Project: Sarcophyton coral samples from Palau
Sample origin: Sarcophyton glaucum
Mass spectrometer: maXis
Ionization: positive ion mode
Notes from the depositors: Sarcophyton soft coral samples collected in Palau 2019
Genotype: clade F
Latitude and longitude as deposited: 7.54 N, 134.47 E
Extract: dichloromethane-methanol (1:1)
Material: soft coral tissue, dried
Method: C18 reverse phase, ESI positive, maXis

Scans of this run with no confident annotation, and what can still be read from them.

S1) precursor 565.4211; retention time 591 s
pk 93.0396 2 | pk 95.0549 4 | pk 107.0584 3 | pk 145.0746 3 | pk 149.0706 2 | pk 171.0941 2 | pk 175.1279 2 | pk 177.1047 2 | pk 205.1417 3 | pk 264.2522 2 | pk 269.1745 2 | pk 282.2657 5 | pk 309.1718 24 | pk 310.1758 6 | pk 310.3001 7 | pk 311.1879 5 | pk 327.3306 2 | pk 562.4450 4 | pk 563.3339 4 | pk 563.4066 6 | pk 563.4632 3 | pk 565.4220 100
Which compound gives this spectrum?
No confident formula. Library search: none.

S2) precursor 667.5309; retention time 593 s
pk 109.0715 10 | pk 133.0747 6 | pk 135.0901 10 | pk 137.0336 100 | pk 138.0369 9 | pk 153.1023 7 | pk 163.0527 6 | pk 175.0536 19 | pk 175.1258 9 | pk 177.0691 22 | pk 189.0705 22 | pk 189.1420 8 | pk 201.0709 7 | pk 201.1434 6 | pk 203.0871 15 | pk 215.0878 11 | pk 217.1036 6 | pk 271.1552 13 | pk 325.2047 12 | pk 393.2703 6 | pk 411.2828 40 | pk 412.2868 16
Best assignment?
Fragments with one fitting formula: 153.1023 C8H13N2O+. No confident formula. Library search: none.

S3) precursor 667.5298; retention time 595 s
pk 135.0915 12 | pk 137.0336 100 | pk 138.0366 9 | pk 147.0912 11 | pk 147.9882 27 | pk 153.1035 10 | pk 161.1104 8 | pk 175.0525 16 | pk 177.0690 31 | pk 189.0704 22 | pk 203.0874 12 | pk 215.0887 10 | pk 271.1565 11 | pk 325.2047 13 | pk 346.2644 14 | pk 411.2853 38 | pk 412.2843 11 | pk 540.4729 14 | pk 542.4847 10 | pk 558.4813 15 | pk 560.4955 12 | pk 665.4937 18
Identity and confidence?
Fragments with one fitting formula: 147.0912 C9H11N2+, 135.0915 C8H11N2+. No confident formula. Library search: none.

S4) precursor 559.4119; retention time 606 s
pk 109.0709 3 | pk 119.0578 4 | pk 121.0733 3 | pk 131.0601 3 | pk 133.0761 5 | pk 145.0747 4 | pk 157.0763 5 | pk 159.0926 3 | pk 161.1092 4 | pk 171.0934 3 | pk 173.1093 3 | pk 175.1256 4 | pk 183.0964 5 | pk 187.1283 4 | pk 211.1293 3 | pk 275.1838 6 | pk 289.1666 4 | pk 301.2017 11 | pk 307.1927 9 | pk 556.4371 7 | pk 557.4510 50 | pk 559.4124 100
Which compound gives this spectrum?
Fragments with one fitting formula: 157.0763 C10H9N2+, 133.0761 C8H9N2+, 131.0601 C8H7N2+. No confident formula. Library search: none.

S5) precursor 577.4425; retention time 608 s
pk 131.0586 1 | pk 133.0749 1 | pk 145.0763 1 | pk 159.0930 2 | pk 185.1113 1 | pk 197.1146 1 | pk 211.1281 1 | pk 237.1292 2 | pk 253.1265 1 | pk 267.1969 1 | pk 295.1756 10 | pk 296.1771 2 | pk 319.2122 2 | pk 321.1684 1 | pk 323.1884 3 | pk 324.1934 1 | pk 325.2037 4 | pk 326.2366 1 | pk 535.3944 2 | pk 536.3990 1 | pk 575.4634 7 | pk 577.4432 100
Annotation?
Losses from the precursor: C3H6 to 535.3944. Fragments with one fitting formula: 145.0763 C9H9N2+. No confident formula. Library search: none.

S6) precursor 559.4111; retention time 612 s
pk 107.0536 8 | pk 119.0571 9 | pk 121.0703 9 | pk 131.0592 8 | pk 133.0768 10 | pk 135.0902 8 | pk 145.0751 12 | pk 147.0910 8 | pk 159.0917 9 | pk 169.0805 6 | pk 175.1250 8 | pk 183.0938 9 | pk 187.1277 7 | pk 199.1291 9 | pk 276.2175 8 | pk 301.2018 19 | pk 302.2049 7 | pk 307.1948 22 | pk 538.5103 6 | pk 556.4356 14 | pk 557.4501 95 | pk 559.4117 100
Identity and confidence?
Fragments with one fitting formula: 159.0917 C10H11N2+. No confident formula. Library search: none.

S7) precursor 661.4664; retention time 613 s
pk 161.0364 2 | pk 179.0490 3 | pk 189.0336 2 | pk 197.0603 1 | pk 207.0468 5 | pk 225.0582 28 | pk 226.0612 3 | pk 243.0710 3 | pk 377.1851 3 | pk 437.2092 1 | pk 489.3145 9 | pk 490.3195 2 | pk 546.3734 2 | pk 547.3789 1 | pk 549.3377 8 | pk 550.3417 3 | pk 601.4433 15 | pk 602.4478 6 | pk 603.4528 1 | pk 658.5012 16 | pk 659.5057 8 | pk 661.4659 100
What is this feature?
Tentative composition C37H66NaO8+.

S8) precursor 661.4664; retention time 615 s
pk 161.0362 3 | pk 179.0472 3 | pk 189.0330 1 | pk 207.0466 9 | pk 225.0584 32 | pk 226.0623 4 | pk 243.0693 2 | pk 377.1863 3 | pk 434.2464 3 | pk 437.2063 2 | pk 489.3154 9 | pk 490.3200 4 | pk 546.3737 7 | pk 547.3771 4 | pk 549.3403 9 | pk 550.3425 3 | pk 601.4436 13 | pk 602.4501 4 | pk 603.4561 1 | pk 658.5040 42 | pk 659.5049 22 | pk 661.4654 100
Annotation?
Tentative composition C37H66NaO8+.

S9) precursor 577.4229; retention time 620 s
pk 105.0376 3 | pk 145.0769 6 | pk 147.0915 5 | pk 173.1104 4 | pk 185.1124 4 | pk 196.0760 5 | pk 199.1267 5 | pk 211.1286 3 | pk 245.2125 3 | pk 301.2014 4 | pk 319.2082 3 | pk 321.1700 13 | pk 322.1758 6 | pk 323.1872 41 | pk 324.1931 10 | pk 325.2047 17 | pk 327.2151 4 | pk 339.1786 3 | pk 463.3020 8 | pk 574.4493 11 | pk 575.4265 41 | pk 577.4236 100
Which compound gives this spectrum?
Fragments with one fitting formula: 147.0915 C9H11N2+. No confident formula. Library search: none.

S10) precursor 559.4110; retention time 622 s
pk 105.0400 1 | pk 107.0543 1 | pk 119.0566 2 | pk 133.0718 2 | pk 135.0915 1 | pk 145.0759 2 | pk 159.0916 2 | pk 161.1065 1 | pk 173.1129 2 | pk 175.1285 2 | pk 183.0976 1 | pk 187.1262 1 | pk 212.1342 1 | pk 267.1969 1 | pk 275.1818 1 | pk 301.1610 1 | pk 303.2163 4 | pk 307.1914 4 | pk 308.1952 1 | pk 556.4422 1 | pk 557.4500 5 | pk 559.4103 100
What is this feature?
Fragments with one fitting formula: 159.0916 C10H11N2+, 145.0759 C9H9N2+, 135.0915 C8H11N2+. Commonly read as 159.0916 (tryptophan immonium), though other structures fit. No confident formula. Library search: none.

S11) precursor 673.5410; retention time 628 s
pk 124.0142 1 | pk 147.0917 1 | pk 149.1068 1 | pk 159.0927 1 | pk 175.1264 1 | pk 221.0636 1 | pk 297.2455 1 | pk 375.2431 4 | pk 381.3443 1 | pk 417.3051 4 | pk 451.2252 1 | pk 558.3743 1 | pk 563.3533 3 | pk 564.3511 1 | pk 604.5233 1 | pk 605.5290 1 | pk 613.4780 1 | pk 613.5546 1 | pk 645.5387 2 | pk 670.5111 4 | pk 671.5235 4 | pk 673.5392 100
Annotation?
Tentative composition C42H73O6+. This scan alone may not settle the call.

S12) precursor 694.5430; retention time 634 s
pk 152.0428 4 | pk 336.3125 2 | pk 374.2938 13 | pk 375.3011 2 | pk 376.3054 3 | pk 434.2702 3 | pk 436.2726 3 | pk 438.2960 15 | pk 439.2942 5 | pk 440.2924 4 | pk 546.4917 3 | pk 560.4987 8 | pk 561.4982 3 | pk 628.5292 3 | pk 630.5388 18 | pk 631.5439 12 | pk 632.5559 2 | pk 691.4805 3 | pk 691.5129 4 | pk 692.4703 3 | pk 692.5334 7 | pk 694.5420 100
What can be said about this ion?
Reads as inorganic or metal-containing ion. This scan alone may not settle the call.

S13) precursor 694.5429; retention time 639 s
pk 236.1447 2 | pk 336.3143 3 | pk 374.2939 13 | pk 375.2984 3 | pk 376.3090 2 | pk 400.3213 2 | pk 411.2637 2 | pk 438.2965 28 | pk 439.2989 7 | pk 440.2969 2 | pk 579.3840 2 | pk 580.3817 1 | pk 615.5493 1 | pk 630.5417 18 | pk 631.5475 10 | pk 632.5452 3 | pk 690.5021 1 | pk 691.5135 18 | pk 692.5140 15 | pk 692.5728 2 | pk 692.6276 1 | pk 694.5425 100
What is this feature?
Reads as inorganic or metal-containing ion. This scan alone may not settle the call.

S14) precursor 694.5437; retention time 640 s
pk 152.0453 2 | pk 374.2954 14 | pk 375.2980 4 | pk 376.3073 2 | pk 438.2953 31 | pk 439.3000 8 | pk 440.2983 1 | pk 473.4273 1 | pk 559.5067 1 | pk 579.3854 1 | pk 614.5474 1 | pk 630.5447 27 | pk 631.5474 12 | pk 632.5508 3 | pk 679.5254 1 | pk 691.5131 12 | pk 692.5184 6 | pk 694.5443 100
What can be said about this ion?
Reads as inorganic or metal-containing ion. This scan alone may not settle the call.

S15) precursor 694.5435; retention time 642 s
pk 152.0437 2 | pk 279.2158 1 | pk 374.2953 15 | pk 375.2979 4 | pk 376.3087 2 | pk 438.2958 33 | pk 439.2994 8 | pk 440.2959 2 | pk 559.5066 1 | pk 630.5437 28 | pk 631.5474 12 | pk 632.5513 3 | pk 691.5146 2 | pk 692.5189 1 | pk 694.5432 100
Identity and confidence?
Reads as inorganic or metal-containing ion. This scan alone may not settle the call.
